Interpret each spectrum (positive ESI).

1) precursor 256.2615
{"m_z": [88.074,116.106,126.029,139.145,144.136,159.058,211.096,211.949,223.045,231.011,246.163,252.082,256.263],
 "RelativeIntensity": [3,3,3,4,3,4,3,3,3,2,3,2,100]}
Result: Ion formula C16H34NO+; adduct and structure open. This scan alone may not settle the call. tR 9.3 min.

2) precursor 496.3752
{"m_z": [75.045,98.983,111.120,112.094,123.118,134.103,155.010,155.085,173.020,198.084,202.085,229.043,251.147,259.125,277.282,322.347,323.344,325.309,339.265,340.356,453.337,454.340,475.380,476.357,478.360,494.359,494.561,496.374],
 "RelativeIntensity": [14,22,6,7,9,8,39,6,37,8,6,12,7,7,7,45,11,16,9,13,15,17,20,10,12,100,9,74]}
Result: Tentative composition C25H55NO6P+. Estimated probability 0.57. tR 9.5 min.
Peaks: 496.374: C25H55NO6P+ (precursor); 478.360: C25H53NO5P+ (loss of H2O); 453.337: C23H50O6P+ (loss of C2H5N); 340.356: C22H46NO+; 339.265: C17H40O4P+; 325.309: C21H41O2+; 322.347: C22H44N+; 173.020: C3H10O6P+; 155.085: C12H11+; 155.010: C3H8O5P+; 123.118: C9H15+; 98.983: H4O4P+; 75.045: C3H7O2+

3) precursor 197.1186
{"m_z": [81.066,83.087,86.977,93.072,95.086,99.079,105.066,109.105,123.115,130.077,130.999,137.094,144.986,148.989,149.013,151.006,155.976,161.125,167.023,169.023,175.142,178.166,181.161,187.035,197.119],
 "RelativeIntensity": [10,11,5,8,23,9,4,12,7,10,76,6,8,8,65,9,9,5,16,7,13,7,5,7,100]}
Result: Small ions: 95.086 C7H11+. tR 9.1 min.

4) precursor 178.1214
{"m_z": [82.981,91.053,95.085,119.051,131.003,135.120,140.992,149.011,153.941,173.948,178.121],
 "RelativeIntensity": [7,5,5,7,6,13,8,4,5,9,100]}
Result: Ion formula C11H16NO+; adduct and structure open. This scan alone may not settle the call. tR 9.4 min.

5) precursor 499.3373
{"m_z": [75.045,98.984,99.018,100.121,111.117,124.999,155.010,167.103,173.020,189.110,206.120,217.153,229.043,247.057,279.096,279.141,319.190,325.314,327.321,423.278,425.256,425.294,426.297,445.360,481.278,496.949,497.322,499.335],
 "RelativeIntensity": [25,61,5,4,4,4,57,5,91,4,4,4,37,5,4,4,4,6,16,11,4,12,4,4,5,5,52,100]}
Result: A weak lead: LPG O-18:0, C24H51O8P, [M+H]+. Estimated probability 0.59. tR 9.1 min.
Peaks: 499.335: C24H52O8P+ (precursor); 247.057: C6H16O8P+; 189.110: C9H17O4+; 173.020: C3H10O6P+; 155.010: C3H8O5P+; 124.999: C2H6O4P+; 111.117: C8H15+; 98.984: H4O4P+; 75.045: C3H7O2+

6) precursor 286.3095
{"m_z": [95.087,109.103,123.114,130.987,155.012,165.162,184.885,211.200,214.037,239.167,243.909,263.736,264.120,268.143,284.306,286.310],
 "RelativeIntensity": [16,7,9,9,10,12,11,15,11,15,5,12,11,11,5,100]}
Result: Tentative composition C18H40NO+. This scan alone may not settle the call. tR 9.4 min.

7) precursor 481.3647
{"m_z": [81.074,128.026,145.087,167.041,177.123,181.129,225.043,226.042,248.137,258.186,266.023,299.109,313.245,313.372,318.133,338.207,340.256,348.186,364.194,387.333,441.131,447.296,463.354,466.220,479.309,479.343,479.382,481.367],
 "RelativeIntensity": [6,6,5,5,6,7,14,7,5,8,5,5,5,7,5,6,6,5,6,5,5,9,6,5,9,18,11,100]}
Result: Tentative composition C30H50NaO3+. Another ion of the same compound would help confirm this. tR 9.3 min.

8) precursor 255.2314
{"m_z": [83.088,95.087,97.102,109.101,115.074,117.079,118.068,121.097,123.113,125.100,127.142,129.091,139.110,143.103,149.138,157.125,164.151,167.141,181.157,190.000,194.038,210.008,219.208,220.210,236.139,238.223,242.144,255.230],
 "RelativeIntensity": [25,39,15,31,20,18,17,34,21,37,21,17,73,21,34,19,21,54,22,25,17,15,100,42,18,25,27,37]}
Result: Tentative composition C16H31O2+. Much of the strong signal is not assigned to this ion. tR 9.4 min.

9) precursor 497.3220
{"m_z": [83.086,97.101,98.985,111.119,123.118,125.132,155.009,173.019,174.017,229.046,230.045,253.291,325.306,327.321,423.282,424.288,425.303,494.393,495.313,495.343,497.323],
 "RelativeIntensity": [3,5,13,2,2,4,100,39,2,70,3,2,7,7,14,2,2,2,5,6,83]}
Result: Probably LPG O-18:1, C24H49O8P, as [M+H]+. Estimated probability 0.89. tR 9.2 min.
Peaks: 497.323: C24H50O8P+ (precursor); 423.282: C21H44O6P+ (loss of C3H6O2); 229.046: C6H14O7P+; 173.019: C3H10O6P+; 155.009: C3H8O5P+; 125.132: C9H17+; 98.985: H4O4P+; 97.101: C7H13+

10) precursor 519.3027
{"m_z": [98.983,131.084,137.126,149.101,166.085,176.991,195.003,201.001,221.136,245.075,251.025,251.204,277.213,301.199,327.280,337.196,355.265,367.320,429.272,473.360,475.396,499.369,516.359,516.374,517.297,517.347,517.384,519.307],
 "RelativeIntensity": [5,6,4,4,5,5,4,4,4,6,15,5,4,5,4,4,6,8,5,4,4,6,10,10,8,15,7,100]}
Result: Ion formula C24H49NaO8P+; adduct and structure open. Another ion of the same compound would help confirm this. tR 9.2 min.

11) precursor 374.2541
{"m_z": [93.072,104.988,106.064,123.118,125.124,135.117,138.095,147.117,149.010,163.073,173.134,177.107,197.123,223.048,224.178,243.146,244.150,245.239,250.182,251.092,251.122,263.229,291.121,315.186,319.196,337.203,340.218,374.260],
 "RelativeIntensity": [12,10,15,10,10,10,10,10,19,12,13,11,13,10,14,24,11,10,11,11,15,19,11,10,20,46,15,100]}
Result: Small ions: 147.117 C11H15+, 135.117 C10H15+. tR 9.1 min.

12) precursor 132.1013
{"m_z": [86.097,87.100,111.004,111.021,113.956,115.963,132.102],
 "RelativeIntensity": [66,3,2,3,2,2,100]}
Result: Tentatively Leucine, CC(C)CC(N)C(=O)O or a related isomer (C6H13NO2, [M+H]+). Class: Carboxylic acids and derivatives. Estimated probability 0.64. tR 9.3 min.
Candidates for C6H13NO2 [M+H]+, with the chance of each: Leucine, CC(C)CC(N)C(=O)O, p=0.64; Isoleucine, CCC(C)C(N)C(=O)O, p=0.06; something else, p=0.30
Peaks: 132.102: C6H14NO2+ (precursor); 86.097: C5H12N+ (loss of CH2O2)

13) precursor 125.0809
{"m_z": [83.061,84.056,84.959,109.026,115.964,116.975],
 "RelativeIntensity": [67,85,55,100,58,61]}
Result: Tentative composition C5H9N4+. This scan alone may not settle the call. tR 9.4 min.

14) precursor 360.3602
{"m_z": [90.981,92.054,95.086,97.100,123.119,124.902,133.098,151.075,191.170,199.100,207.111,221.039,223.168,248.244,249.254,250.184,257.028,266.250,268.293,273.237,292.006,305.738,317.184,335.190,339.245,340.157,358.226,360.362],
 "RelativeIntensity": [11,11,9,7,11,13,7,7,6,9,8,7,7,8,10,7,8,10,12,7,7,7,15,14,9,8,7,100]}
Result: Tentative composition C25H46N+. This scan alone may not settle the call. tR 9.2 min.

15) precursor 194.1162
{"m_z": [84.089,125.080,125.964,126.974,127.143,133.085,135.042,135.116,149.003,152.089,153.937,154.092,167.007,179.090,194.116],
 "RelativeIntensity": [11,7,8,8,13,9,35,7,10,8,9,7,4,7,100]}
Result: Tentative composition C11H16NO2+. This scan alone may not settle the call. tR 9.3 min.

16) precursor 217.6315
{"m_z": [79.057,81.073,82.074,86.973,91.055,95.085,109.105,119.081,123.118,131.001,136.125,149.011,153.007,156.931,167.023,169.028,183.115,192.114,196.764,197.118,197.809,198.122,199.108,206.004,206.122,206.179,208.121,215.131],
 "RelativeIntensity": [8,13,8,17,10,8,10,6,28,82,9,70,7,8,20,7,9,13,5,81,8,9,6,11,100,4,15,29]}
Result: Unknown. tR 9.1 min.

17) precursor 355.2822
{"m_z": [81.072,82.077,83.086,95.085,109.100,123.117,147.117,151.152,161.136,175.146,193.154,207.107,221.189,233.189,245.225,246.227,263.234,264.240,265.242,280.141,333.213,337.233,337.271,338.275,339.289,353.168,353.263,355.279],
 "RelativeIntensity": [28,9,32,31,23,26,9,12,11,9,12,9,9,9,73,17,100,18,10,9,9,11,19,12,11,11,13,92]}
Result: Precursor loses H2O to 337.271. Formula candidates: C21H39O4+ 0.93. If right, neutral C21H38O4, [M+H]+. If C21H39O4+: fragment formulas: 337.271 C21H37O3+, 263.234 C18H31O+, 245.225 C18H29+, 221.189 C15H25O+, 147.117 C11H15+, 123.117 C9H15+, 109.100 C8H13+, 95.085 C7H11+, 83.086 C6H11+. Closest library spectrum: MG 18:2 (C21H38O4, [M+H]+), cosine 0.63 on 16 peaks; too weak to name it. tR 9.1 min.

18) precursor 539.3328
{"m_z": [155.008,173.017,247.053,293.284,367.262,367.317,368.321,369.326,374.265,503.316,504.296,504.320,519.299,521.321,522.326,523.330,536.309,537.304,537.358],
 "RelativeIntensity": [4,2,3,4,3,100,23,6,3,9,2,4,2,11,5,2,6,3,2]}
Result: A weak lead: LPG 20:1, C26H51O9P, [M+H]+. Estimated probability 0.64. tR 9.1 min.
Peaks: 521.321: C26H50O8P+ (loss of H2O); 367.317: C23H43O3+; 155.008: C3H8O5P+

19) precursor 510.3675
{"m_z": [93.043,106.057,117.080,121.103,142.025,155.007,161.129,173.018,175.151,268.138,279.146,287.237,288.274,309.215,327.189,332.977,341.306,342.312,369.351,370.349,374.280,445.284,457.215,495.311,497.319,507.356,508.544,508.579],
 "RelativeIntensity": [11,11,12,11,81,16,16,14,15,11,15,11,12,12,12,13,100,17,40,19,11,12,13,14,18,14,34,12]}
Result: Ion formula C29H53NO4P+; adduct and structure open. This scan alone may not settle the call. tR 9.2 min.

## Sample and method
Species: Mus musculus
Instrument: maXis
Run details: material: feces; method: reverse phase C18, ESI positive, maXis Impact HD; antibiotics: none; extract: ethanol-water (9:1); time: 5 months; treatment: high-fat diet; health: FVB, NASH driven HCC, no IgA; strain: FVB; genotype: Iga knockout
Title: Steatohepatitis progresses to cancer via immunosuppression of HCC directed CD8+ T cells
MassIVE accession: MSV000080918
